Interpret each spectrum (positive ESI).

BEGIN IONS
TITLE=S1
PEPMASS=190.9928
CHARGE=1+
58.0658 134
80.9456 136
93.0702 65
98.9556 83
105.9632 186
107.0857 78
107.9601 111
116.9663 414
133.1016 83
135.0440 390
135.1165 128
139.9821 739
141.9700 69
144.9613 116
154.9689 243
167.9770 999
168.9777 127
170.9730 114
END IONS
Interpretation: Reads as inorganic or metal-containing ion. Observed at 4.1 min.

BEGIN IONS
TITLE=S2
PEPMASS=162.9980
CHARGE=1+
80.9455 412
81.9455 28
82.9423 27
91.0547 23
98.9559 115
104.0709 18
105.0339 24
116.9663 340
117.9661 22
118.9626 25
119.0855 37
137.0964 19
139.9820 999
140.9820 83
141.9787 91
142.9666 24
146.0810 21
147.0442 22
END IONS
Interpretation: Reads as inorganic or metal-containing ion. Observed at 4.1 min.

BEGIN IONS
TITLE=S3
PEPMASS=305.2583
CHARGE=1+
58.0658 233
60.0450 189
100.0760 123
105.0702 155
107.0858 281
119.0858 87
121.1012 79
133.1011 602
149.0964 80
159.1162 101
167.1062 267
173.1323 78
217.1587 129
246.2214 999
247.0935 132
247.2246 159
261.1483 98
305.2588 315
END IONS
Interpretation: Best ion formula, uncertain: C19H33N2O+. Observed at 4.1 min.
Annotated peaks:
- 58.0658 C3H8N+
- 60.0450 C2H6NO+
- 100.0760 C5H10NO+
- 105.0702 C8H9+
- 107.0858 C8H11+
- 119.0858 C9H11+
- 149.0964 C10H13O+
- 217.1587 C15H21O+
- 246.2214 C17H28N+
- 305.2588 C19H33N2O+ precursor

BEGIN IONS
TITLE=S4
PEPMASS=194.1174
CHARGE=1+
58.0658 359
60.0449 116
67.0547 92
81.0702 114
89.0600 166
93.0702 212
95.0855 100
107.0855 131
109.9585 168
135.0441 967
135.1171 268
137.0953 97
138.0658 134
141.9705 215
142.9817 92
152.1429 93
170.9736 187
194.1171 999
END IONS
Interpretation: Likely formula C11H15NO2 ([M+H]+, ion C11H16NO2+). Observed at 4.1 min.
Annotated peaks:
- 58.0658 C3H8N+
- 60.0449 C2H6NO+
- 67.0547 C5H7+
- 81.0702 C6H9+
- 93.0702 C7H9+
- 95.0855 C7H11+
- 107.0855 C8H11+
- 135.0441 C8H7O2+
- 137.0953 C9H13O+
- 194.1171 C11H16NO2+ precursor
Chance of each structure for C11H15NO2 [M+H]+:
- 1,3-Benzodioxolylbutanamine, CCC(N)Cc1ccc2c(c1)OCO2 0.14
- CNC(C)Cc1cccc(C(=O)O)c1 (in silico) 0.05
- none of these 0.81

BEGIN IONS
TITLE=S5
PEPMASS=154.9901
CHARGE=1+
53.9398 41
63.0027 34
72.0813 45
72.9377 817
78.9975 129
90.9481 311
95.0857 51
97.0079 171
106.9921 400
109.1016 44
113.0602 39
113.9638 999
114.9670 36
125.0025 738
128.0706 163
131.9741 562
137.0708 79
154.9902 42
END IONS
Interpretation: Probably not a sample metabolite as such: iron adduct ion, FeC4H7N2O+. Observed at 4.2 min.

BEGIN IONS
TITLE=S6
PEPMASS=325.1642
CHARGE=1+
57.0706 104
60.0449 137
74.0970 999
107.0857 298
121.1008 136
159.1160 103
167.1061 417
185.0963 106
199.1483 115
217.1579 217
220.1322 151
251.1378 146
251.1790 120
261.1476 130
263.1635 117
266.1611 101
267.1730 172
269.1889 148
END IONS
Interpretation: The ion is C17H25O6+. This ion alone may not settle the call. Much of the strong signal is not assigned to this ion. Observed at 4.2 min.

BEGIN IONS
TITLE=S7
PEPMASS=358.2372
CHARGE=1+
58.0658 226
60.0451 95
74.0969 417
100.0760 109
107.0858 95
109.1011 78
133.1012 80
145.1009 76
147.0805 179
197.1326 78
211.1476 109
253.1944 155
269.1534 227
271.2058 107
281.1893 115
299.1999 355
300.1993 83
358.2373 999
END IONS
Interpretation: Best ion formula, uncertain: C22H32NO3+. Observed at 4.2 min.
Annotated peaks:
- 58.0658 C3H8N+
- 60.0451 C2H6NO+
- 74.0969 C4H12N+
- 100.0760 C5H10NO+
- 107.0858 C8H11+
- 109.1011 C8H13+
- 147.0805 C10H11O+
- 197.1326 C15H17+
- 211.1476 C16H19+
- 253.1944 C19H25+
- 269.1534 C18H21O2+
- 271.2058 C19H27O+
- 281.1893 C20H25O+
- 299.1999 C20H27O2+
- 358.2373 C22H32NO3+ precursor

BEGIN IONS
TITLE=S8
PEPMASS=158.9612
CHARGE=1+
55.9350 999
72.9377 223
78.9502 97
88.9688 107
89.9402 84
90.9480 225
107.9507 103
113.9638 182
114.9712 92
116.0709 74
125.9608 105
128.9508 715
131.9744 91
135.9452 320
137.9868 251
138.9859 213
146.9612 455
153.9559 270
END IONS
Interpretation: Reads as inorganic or metal-containing ion. Observed at 4.2 min.

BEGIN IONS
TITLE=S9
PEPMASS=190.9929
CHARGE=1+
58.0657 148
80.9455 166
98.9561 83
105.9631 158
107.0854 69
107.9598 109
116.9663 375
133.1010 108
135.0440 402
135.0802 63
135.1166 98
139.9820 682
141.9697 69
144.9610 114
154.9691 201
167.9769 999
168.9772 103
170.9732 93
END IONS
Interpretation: Reads as inorganic or metal-containing ion. Observed at 4.2 min.

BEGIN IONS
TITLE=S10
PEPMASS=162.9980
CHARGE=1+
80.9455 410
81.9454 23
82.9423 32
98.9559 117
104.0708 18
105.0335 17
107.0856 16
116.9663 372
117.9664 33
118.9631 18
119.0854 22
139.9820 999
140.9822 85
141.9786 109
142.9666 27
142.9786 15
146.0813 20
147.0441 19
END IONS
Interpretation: Reads as inorganic or metal-containing ion. Observed at 4.2 min.

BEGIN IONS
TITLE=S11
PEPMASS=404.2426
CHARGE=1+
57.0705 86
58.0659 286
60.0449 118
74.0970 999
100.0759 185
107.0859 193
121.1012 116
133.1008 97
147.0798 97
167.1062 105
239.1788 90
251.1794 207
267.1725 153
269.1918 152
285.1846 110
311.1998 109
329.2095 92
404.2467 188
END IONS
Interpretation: Best ion formula, uncertain: C23H34NO5+. Observed at 4.2 min.
Annotated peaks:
- 57.0705 C4H9+
- 58.0659 C3H8N+
- 60.0449 C2H6NO+
- 74.0970 C4H12N+
- 100.0759 C5H10NO+
- 107.0859 C8H11+
- 147.0798 C10H11O+
- 167.1062 C10H15O2+
- 239.1788 C18H23+
- 251.1794 C19H23+
- 285.1846 C19H25O2+
- 311.1998 C21H27O2+
- 404.2467 C23H34NO5+ precursor

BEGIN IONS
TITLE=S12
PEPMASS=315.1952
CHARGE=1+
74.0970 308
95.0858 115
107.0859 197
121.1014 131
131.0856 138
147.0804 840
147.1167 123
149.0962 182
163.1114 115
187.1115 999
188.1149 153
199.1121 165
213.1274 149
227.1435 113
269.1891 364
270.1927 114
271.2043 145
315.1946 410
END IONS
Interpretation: Tentatively CC(C)c1ccc2c(c1)C(=O)CC1C(C)(C(=O)O)CCCC21C or a related isomer (C20H26O3, [M+H]+). Class: Prenol lipids. Observed at 4.2 min.
Annotated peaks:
- 95.0858 C7H11+
- 107.0859 C8H11+
- 147.0804 C10H11O+
- 149.0962 C10H13O+
- 163.1114 C11H15O+
- 187.1115 C13H15O+
- 199.1121 C14H15O+
- 213.1274 C15H17O+
- 227.1435 C16H19O+
- 269.1891 C19H25O+
- 315.1946 C20H27O3+ precursor
Chance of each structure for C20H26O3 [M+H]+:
- CC(C)c1ccc2c(c1)C(=O)CC1C(C)(C(=O)O)CCCC21C 0.11
- CC(C)c1ccc2c(c1)C(=O)CC1C(C)(OC=O)CCCC21C 0.08
- 12-Oxograndiflorenic acid, C=C1CC23CCC4C(C)(C(=O)O)CCCC4(C)C2=CC(=O)C1C3 0.06
- CC(C)c1ccc2c(c1)CC(=O)C1C(C)(C(=O)O)CCCC21C 0.05
- CC(C)c1ccc2c(c1)C(=O)CC1(C)C(C(=O)O)CCCC21C 0.04
- none of these 0.66

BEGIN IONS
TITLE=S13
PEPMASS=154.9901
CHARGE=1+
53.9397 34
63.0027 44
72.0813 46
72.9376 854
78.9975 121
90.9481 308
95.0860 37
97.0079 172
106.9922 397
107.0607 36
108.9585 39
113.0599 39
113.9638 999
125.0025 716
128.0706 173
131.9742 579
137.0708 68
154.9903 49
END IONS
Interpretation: Probably not a sample metabolite as such: iron adduct ion, FeC4H7N2O+. Observed at 4.2 min.

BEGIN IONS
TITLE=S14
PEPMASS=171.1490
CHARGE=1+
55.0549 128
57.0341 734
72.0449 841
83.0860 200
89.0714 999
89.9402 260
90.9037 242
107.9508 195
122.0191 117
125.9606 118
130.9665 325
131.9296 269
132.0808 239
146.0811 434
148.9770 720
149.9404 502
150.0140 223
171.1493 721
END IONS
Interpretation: Likely formula C9H18N2O ([M+H]+, ion C9H19N2O+). Much of the strong signal is not assigned to this ion. Observed at 4.2 min.

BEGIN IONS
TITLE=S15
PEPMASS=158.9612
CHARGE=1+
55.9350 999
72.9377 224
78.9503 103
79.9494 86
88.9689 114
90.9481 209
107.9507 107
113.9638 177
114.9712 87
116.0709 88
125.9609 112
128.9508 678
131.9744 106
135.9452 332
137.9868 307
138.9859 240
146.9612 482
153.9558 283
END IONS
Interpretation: Reads as inorganic or metal-containing ion. Observed at 4.3 min.

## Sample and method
Source given for the study: environmental samples
Acquired on: Q Exactive HF
Study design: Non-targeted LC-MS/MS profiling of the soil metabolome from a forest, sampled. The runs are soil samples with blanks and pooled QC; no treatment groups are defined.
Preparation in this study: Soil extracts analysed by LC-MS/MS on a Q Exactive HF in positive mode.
Material: forest soil
Setting: forest
Method: positive mode LC-MS/MS, Q Exactive HF
Dataset: Tuebingen Forest Soil Meta-Metabolome
